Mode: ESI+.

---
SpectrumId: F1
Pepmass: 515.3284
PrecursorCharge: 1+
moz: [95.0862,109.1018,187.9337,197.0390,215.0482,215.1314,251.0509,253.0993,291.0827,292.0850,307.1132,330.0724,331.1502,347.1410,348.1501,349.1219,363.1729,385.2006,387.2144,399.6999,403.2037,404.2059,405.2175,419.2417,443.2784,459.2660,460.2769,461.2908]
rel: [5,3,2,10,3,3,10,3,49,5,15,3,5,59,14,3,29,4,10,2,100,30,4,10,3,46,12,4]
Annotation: C31H48O4P+; most likely C31H47O4P as [M+H]+. No structure assigned. Confidence 0.87. RT = 5.9 min.
Ranked candidates for C31H47O4P [M+H]+: CC(=O)CP(=O)(Oc1ccc(C(C)(C)C)cc1C(C)(C)C)Oc1ccc(C(C)(C)C)cc1C(C)(C)C (in silico) (0.06); CC(C)(C)c1cc2c(c(C(C)(C)C)c1)OP(=O)(O)Oc1c(cc(C(C)(C)C)cc1C(C)(C)C)CCC2 (0.06); other (0.88)
Fragment ions: 95.0862 C7H11+; 347.1410 C19H24O4P+; 348.1501 C19H25O4P+•; 363.1729 C20H28O4P+; 403.2037 C23H32O4P+; 405.2175 C23H34O4P+; 459.2660 C27H40O4P+

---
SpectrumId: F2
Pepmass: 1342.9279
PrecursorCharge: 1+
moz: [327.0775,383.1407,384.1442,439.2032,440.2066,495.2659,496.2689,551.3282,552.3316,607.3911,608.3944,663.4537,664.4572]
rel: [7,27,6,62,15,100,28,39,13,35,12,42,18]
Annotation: Tentative composition C84H130NO8P2+. This ion alone may not settle the call. RT = 5.9 min

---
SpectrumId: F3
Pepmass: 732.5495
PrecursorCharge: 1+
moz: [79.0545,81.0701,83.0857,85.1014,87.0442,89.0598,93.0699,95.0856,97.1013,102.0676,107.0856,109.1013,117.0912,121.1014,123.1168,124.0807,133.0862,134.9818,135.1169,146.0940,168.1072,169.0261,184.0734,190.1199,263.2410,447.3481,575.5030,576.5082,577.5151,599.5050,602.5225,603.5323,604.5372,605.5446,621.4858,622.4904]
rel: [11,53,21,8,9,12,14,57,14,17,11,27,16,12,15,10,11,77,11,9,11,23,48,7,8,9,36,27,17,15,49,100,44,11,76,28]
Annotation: C40H79NO8P+; most likely C40H78NO8P as [M+H]+. No structure assigned. Confidence 0.74. RT = 5.9 min.
Ranked candidates for C40H75O8P [M+NH4]+: CCCCCC=CCC=CCCCCCCCC(=O)OC(COC(=O)CCCCCCCCCCCCCCC)COP(=O)(O)OCCC (0.10); CCCCCC=CCC=CCCCCCCCCCC(=O)OC(COC(=O)CCCCCCCCCCCCCCC)COP(=O)(O)OC (0.04); CCCCCCCCC=CCCCCCCCC(=O)OCC(COP(=O)(O)OC)OC(=O)CCCCCCCC=CCCCCCCCC (0.04); other (0.82)
Fragment ions: 79.0545 C6H7+; 81.0701 C6H9+; 83.0857 C6H11+; 85.1014 C6H13+; 87.0442 C4H7O2+; 93.0699 C7H9+; 95.0856 C7H11+; 97.1013 C7H13+; 107.0856 C8H11+; 109.1013 C8H13+; 117.0912 C6H13O2+; 121.1014 C9H13+; 123.1168 C9H15+; 135.1169 C10H15+; 169.0261 C4H10O5P+; 184.0734 C5H15NO4P+; 575.5030 C37H67O4+; 599.5050 C39H67O4+; 603.5323 C39H71O4+; 621.4858 C34H70O7P+

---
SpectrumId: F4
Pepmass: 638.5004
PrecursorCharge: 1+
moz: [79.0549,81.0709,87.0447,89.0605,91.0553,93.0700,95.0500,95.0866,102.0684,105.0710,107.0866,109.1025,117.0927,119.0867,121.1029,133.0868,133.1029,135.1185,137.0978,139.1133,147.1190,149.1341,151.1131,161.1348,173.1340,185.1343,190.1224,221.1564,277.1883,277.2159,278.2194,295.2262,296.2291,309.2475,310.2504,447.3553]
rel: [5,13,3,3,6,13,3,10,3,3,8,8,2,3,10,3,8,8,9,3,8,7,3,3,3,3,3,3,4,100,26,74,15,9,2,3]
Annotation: C37H68NO7+; most likely C37H64O7 as [M+NH4]+. No structure assigned. This scan alone may not settle the call. Confidence 0.71. RT = 5.9 min.
Fragment ions: 79.0549 C6H7+; 81.0709 C6H9+; 91.0553 C7H7+; 93.0700 C7H9+; 107.0866 C8H11+; 277.2159 C18H29O2+; 295.2262 C18H31O3+

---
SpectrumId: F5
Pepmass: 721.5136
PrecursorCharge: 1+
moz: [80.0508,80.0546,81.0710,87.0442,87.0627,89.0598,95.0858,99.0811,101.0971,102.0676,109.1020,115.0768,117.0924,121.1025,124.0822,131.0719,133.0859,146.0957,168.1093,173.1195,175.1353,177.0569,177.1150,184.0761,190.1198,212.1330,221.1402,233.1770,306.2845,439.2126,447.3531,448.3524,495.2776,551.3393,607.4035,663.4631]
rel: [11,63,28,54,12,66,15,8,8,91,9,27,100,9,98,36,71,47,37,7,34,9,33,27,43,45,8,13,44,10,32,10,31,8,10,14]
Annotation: By mass alone: 133.0859 C6H13O3+, 99.0811 C6H11O+, 95.0858 C7H11+, 89.0598 C4H9O2+, 87.0442 C4H7O2+. Possible markers: 133.0859 (polyethylene glycol unit), 89.0598 (polyethylene glycol unit). RT = 6.0 min

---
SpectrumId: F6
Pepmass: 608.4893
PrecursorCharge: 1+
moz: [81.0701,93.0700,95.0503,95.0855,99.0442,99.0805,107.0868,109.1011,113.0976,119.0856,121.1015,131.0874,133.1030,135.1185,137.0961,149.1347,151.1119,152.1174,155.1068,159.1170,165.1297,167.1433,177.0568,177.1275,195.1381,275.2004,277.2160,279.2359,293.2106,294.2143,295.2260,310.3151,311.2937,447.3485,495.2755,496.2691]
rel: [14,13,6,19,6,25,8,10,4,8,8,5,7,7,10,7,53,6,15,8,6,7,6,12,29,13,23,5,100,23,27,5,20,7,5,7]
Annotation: C36H66NO6+; most likely C36H62O6 as [M+NH4]+. No structure assigned. Confidence 0.75. RT = 6.0 min.
Fragment ions: 81.0701 C6H9+; 93.0700 C7H9+; 95.0855 C7H11+; 99.0442 C5H7O2+; 99.0805 C6H11O+; 109.1011 C8H13+; 119.0856 C9H11+; 121.1015 C9H13+; 137.0961 C9H13O+; 151.1119 C10H15O+; 155.1068 C9H15O2+; 159.1170 C12H15+; 167.1433 C11H19O+; 177.1275 C12H17O+; 195.1381 C12H19O2+; 275.2004 C18H27O2+; 277.2160 C18H29O2+; 293.2106 C18H29O3+; 295.2260 C18H31O3+; 311.2937 C20H39O2+; 447.3485 C28H47O4+

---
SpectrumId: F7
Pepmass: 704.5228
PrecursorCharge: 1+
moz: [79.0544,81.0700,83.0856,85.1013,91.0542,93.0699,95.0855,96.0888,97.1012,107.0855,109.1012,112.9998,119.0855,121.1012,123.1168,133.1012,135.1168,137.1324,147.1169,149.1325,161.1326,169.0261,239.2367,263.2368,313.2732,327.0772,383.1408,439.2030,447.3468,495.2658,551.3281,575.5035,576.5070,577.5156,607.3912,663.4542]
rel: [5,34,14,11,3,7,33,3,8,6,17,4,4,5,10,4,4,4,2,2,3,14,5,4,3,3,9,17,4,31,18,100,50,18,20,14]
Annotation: C38H75NO8P+; most likely C38H71O8P as [M+NH4]+. No structure assigned. Class: Glycerophospholipids. Confidence 0.94. RT = 6.0 min.
Ranked candidates for C38H71O8P [M+NH4]+: CCCCCC=CCC=CCCCCCCCC(=O)OC(COC(=O)CCCCCCCCCCCCCCC)COP(=O)(O)OC (0.30); CCCCCC=CCC=CCCCCCCCC(=O)OCC(COP(=O)(O)OC)OC(=O)CCCCCCCCCCCCCCC (in silico) (0.04); other (0.66)
Fragment ions: 79.0544 C6H7+; 81.0700 C6H9+; 83.0856 C6H11+; 85.1013 C6H13+; 93.0699 C7H9+; 95.0855 C7H11+; 97.1012 C7H13+; 107.0855 C8H11+; 109.1012 C8H13+; 121.1012 C9H13+; 123.1168 C9H15+; 137.1324 C10H17+; 169.0261 C4H10O5P+; 239.2367 C16H31O+; 263.2368 C18H31O+; 575.5035 C37H67O4+

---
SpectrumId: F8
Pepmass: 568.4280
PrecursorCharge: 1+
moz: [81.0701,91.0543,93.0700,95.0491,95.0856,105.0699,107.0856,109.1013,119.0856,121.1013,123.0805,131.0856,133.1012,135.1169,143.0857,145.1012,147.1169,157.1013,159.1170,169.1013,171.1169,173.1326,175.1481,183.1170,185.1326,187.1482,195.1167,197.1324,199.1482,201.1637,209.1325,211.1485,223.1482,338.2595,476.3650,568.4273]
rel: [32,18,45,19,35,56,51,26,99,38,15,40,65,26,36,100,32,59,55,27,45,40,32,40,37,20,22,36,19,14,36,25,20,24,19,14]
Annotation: By mass alone: 173.1326 C13H17+, 171.1169 C13H15+, 169.1013 C13H13+, 159.1170 C12H15+, 157.1013 C12H13+, 147.1169 C11H15+, 145.1012 C11H13+, 143.0857 C11H11+, 135.1169 C10H15+, 133.1012 C10H13+, 131.0856 C10H11+, 123.0805 C8H11O+, 121.1013 C9H13+, 119.0856 C9H11+, 109.1013 C8H13+, 107.0856 C8H11+, 105.0699 C8H9+, 95.0856 C7H11+, 95.0491 C6H7O+, 93.0700 C7H9+, 91.0543 C7H7+, 81.0701 C6H9+. Possible markers: 91.0543 (benzyl or tropylium). Tentative formulas, best first: C36H59NO2P+, score 0.14. RT = 6.0 min

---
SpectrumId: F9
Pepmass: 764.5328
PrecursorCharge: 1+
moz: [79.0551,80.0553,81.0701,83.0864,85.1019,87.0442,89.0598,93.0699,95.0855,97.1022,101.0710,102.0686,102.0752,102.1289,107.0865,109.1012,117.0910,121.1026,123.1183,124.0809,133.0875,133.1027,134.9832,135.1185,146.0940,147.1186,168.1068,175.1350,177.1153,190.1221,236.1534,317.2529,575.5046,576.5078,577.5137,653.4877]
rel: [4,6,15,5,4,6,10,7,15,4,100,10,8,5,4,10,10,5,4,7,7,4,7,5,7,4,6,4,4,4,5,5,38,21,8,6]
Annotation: By mass alone: 117.0910 C6H13O2+, 109.1012 C8H13+, 101.0710 C4H9N2O+, 95.0855 C7H11+, 93.0699 C7H9+, 89.0598 C4H9O2+, 87.0442 C4H7O2+, 81.0701 C6H9+. RT = 6.0 min

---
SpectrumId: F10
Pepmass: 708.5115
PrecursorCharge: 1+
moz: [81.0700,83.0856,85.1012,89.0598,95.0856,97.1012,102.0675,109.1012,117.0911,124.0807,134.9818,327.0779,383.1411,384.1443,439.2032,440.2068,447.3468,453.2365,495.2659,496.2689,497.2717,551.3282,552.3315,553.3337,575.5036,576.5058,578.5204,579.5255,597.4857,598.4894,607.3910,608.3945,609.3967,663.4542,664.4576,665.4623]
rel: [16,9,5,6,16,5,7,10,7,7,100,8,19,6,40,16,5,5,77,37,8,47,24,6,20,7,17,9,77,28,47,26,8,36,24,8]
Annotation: Precursor loses C2H7N to 663.4542. By mass alone: 117.0911 C6H13O2+, 109.1012 C8H13+, 97.1012 C7H13+, 95.0856 C7H11+, 89.0598 C4H9O2+, 85.1012 C6H13+, 83.0856 C6H11+, 81.0700 C6H9+. RT = 6.0 min

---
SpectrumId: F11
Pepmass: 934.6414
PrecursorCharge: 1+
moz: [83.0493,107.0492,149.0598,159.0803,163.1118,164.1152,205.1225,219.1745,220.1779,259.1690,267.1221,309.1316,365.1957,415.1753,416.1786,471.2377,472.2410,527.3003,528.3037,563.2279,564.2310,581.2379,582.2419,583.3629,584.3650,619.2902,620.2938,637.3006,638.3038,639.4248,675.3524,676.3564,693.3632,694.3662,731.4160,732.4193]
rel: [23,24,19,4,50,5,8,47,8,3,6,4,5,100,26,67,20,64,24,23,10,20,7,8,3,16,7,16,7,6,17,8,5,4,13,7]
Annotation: Likely CC(C)(C)c1cc(CCC(=O)OCC(CO)(COC(=O)CCc2cc(C(C)(C)C)c(O)c(C(C)(C)C)c2)COC(=O)CCc2cc(C(C)(C)C)c(O)c(C(C)(C)C)c2)cc(C(C)(C)C)c1O (C56H84O10, [M+NH4]+). Confidence 0.75. RT = 6.0 min.
Ranked candidates for C56H84O10 [M+NH4]+: CC(C)(C)c1cc(CCC(=O)OCC(CO)(COC(=O)CCc2cc(C(C)(C)C)c(O)c(C(C)(C)C)c2)COC(=O)CCc2cc(C(C)(C)C)c(O)c(C(C)(C)C)c2)cc(C(C)(C)C)c1O (0.75); other (0.25)
Fragment ions: 83.0493 C5H7O+; 107.0492 C7H7O+ hydroxybenzyl; 149.0598 C9H9O2+; 159.0803 C11H11O+; 163.1118 C11H15O+; 205.1225 C13H17O2+; 219.1745 C15H23O+; 267.1221 C14H19O5+; 365.1957 C20H29O6+; 415.1753 C23H27O7+; 471.2377 C27H35O7+; 527.3003 C31H43O7+; 581.2379 C32H37O10+; 583.3629 C35H51O7+; 637.3006 C36H45O10+; 639.4248 C39H59O7+; 693.3632 C40H53O10+

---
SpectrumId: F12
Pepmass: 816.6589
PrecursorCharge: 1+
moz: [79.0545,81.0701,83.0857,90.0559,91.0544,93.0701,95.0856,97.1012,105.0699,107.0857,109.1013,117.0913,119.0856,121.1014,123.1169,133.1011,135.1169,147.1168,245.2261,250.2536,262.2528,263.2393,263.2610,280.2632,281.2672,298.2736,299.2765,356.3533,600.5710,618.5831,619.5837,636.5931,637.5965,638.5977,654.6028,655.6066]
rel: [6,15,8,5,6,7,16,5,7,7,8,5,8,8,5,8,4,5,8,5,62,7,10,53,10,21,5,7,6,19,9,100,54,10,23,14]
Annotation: Tentatively the lipid HexCer 40:1;O4 (C46H89NO10, [M+H]+). Confidence 0.66. RT = 6.0 min.
Fragment ions: 79.0545 C6H7+; 81.0701 C6H9+; 83.0857 C6H11+; 90.0559 C3H8NO2+; 91.0544 C7H7+; 93.0701 C7H9+; 95.0856 C7H11+; 97.1012 C7H13+; 105.0699 C8H9+; 107.0857 C8H11+; 109.1013 C8H13+; 117.0913 C6H13O2+; 119.0856 C9H11+; 121.1014 C9H13+; 123.1169 C9H15+; 133.1011 C10H13+; 135.1169 C10H15+; 147.1168 C11H15+; 245.2261 C18H29+; 250.2536 C17H32N+; 262.2528 C18H32N+; 280.2632 C18H34NO+; 298.2736 C18H36NO2+; 356.3533 C22H46NO2+; 618.5831 C40H76NO3+; 636.5931 C40H78NO4+; 654.6028 C40H80NO5+

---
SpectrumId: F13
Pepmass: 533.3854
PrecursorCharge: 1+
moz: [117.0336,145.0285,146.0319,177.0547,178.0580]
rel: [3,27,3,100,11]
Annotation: Likely COc1cc(C=CC(=O)OCCCCCCCCCCCCCCCCCCCCCC(=O)O)ccc1O or a close isomer (C32H52O6, [M+H]+). Class: Cinnamic acids and derivatives. Confidence 0.71. RT = 6.0 min.
Ranked candidates for C32H52O6 [M+H]+: COc1cc(C=CC(=O)OCCCCCCCCCCCCCCCCCCCCCC(=O)O)ccc1O (0.71); other (0.29)
Fragment ions: 145.0285 C9H5O2+; 177.0547 C10H9O3+

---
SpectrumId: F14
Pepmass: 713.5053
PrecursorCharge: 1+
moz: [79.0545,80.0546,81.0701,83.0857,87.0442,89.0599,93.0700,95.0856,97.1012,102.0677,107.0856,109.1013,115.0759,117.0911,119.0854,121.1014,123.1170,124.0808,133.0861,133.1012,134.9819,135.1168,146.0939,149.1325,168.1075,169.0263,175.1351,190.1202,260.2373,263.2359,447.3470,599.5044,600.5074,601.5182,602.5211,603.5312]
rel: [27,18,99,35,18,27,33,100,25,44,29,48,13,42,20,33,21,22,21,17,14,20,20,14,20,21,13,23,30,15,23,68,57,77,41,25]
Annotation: By mass alone: 149.1325 C11H17+, 135.1168 C10H15+, 133.1012 C10H13+, 133.0861 C6H13O3+, 123.1170 C9H15+, 121.1014 C9H13+, 119.0854 C9H11+, 117.0911 C6H13O2+, 115.0759 C6H11O2+, 109.1013 C8H13+, 107.0856 C8H11+, 97.1012 C7H13+, 95.0856 C7H11+, 93.0700 C7H9+, 89.0599 C4H9O2+, 87.0442 C4H7O2+, 83.0857 C6H11+, 81.0701 C6H9+, 79.0545 C6H7+. Possible markers: 133.0861 (polyethylene glycol unit), 89.0599 (polyethylene glycol unit). RT = 6.0 min

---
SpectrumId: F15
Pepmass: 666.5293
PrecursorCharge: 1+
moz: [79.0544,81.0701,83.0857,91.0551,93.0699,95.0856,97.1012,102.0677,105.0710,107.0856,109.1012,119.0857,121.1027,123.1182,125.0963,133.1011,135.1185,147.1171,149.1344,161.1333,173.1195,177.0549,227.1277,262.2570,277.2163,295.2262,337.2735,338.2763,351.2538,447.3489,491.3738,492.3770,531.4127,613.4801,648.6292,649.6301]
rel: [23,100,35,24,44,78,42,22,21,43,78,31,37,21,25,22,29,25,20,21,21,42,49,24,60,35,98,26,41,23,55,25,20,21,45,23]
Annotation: Tentative formulas, best first: C39H72NO7+, score 0.73. If C39H72NO7+: main product ions: 491.3738 C30H51O5+, 447.3489 C28H47O4+, 351.2538 C21H35O4+, 337.2735 C21H37O3+, 295.2262 C18H31O3+, 277.2163 C18H29O2+, 227.1277 C12H19O4+, 177.0549 C10H9O3+, 161.1333 C12H17+, 147.1171 C11H15+, 133.1011 C10H13+, 125.0963 C8H13O+, 119.0857 C9H11+, 109.1012 C8H13+, 107.0856 C8H11+, 97.1012 C7H13+, 95.0856 C7H11+, 93.0699 C7H9+, 91.0551 C7H7+, 83.0857 C6H11+, 81.0701 C6H9+, 79.0544 C6H7+. RT = 6.1 min

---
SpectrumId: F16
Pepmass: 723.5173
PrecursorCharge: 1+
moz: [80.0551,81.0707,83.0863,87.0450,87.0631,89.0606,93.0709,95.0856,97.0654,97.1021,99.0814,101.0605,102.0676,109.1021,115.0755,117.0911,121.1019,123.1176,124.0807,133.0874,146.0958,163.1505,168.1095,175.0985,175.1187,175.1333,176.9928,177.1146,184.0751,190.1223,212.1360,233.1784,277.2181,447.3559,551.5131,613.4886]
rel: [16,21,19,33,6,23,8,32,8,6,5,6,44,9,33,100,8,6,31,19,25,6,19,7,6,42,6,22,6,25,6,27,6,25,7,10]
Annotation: By mass alone: 146.0958 C10H12N+, 121.1019 C9H13+, 117.0911 C6H13O2+, 115.0755 C6H11O2+, 101.0605 C5H9O2+, 97.0654 C6H9O+, 95.0856 C7H11+. RT = 6.1 min

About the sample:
Sample origin: Zea mays
Mass spectrometer: Q-Exactive
Preparation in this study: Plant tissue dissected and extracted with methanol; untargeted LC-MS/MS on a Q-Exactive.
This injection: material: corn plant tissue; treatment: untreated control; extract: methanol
Dataset: Corn-Bacillus Interaction V
Repository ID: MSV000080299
